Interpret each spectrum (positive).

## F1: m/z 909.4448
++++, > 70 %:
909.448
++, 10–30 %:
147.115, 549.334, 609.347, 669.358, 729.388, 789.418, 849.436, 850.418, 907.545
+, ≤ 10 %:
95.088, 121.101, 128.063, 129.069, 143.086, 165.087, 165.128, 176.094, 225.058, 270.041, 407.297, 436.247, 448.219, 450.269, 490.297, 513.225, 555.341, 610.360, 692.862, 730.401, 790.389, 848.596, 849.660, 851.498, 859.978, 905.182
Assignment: Tentative composition C44H70NaO18+. This scan alone may not settle the call. Observed at 6.5 min.

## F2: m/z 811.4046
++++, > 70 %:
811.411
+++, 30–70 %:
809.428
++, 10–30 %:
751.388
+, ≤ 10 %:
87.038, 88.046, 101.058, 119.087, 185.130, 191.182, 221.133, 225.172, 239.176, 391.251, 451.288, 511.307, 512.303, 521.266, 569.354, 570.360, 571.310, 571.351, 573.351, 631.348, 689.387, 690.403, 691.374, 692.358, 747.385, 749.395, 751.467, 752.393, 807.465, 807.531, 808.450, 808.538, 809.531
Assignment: Tentative composition C41H63O16+. This scan alone may not settle the call. Observed at 6.5 min.

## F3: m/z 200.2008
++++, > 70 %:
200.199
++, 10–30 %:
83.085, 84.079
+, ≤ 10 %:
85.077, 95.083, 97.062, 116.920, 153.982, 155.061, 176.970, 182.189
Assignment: Likely formula C12H25NO ([M+H]+, ion C12H26NO+). Observed at 6.5 min.

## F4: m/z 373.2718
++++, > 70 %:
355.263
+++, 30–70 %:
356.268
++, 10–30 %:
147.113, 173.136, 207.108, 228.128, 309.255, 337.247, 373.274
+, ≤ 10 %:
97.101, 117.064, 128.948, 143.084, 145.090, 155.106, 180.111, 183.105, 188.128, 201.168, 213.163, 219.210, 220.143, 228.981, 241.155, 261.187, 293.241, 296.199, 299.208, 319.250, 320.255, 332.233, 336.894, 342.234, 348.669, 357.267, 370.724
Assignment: Tentative composition C24H37O3+. Observed at 6.6 min.
Annotated peaks: 97.101 C7H13+ | 155.106 C9H15O2+ | 213.163 C16H21+ | 219.210 C16H27+ | 309.255 C23H33+ (CH2O2 + H2O lost) | 355.263 C24H35O2+ (H2O lost) | 373.274 precursor

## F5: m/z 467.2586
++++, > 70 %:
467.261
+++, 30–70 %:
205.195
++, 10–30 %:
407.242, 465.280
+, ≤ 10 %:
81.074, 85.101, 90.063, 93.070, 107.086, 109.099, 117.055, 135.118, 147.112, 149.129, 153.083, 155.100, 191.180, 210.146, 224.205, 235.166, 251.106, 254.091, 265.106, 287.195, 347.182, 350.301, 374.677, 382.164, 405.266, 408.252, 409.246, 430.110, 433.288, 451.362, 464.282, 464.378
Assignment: [M+H]+ of C22H43O6PS; probably 1-oleoyl-2-methylglycero-3-phosphothionate, CCCCCCCCC=CCCCCCCCC(=O)OCC(COP(O)(O)=S)OC or a near isomer. Observed at 6.6 min.

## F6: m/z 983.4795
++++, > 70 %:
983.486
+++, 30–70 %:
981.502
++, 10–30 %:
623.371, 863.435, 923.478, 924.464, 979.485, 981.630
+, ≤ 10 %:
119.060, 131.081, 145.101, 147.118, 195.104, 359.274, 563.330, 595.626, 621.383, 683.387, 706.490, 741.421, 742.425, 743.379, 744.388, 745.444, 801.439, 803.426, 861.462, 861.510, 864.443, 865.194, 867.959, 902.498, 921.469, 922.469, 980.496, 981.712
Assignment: Tentative composition C47H76NaO20+. This scan alone may not settle the call. Observed at 6.6 min.

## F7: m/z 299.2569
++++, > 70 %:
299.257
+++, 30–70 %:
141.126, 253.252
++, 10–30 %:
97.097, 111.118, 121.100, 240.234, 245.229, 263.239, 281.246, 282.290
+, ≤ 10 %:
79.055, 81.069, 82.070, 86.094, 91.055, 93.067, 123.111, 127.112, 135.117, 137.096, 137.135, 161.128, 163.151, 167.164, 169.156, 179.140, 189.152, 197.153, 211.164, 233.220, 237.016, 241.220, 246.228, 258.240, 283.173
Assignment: The ion is C18H35O3+. This scan alone may not settle the call. Observed at 6.6 min.

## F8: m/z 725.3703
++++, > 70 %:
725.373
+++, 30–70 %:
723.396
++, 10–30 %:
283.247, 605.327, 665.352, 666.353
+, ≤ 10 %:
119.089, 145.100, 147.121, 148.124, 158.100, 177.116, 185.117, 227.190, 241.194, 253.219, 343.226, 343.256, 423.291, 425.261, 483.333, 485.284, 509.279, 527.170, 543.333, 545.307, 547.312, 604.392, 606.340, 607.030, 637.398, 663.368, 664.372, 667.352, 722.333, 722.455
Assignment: Tentative composition C35H58NaO14+. This scan alone may not settle the call. Observed at 6.6 min.

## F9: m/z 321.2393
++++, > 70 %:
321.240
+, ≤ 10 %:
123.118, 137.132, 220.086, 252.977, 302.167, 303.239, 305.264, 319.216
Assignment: The ion is C18H34NaO3+. Another ion of the same compound would help confirm this. Observed at 6.6 min.

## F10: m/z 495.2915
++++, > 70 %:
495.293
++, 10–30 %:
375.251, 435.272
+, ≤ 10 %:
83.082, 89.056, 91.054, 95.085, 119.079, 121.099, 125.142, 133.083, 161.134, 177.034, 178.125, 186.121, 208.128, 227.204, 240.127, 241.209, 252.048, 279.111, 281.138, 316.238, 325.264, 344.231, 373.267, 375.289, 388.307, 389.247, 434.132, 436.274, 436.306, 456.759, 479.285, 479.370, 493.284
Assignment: Tentative composition C25H44NaO8+. This scan alone may not settle the call. Observed at 6.7 min.

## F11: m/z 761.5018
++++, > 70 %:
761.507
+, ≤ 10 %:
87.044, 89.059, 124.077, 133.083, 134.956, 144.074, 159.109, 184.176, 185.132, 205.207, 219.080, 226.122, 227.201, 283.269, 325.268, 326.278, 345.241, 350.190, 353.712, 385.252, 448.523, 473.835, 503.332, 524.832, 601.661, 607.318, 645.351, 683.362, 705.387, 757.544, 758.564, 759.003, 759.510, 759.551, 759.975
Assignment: Tentative composition C40H73O13+. This scan alone may not settle the call. Observed at 6.7 min.

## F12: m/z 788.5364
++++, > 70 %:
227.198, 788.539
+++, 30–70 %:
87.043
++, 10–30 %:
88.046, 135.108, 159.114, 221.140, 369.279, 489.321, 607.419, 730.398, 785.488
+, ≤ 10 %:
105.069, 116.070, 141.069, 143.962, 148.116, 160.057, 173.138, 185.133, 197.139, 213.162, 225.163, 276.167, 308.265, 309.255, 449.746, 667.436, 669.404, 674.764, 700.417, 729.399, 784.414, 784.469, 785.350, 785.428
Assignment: The ion is C38H78NO15+. This scan alone may not settle the call. Some main peaks are unassigned, so the spectrum may be mixed. Observed at 6.7 min.

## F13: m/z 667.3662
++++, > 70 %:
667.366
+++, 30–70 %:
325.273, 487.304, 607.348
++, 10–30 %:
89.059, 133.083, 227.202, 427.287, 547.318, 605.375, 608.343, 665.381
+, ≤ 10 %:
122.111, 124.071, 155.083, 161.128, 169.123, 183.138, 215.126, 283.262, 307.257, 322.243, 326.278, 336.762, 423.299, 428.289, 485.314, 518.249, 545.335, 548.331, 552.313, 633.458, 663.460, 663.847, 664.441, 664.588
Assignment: Precursor loses C6H12O6 to 487.304. Fragments with one fitting formula: 169.123 C10H17O2+, 89.059 C4H9O2+. No confident formula. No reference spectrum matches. Observed at 6.7 min.

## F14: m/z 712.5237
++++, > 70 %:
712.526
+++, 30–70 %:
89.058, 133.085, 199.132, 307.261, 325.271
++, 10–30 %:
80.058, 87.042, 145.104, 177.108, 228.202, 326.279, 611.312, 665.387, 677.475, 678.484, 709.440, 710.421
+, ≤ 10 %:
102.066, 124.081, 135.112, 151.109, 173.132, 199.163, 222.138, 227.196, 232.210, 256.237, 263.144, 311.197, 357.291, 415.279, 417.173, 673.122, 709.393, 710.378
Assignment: Fragments with one fitting formula: 173.132 C13H17+, 135.112 C5H15N2O2+. No confident formula. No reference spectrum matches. Observed at 6.7 min.

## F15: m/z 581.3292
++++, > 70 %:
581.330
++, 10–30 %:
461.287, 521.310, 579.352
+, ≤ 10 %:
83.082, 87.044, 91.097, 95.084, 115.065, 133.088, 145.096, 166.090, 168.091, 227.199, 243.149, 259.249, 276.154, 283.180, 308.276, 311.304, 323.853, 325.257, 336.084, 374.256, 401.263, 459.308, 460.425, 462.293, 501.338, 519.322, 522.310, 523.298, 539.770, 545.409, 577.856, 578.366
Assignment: Tentative composition C31H49O10+. This scan alone may not settle the call. Observed at 6.7 min.

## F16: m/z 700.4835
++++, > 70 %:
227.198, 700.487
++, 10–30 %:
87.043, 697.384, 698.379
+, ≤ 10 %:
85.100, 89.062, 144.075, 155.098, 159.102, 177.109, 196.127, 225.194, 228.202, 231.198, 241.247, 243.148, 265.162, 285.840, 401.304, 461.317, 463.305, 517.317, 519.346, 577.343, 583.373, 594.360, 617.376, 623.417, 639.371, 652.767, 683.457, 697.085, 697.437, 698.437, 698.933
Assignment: The ion is C34H70NO13+. This scan alone may not settle the call. Observed at 6.7 min.

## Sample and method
Sample origin: Homo sapiens
MS platform: maXis
Study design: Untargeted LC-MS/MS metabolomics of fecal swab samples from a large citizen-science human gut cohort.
Material: feces
Clinical group: healthy
Extract: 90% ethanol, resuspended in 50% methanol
Study: AmericanGut3K dataset
MassIVE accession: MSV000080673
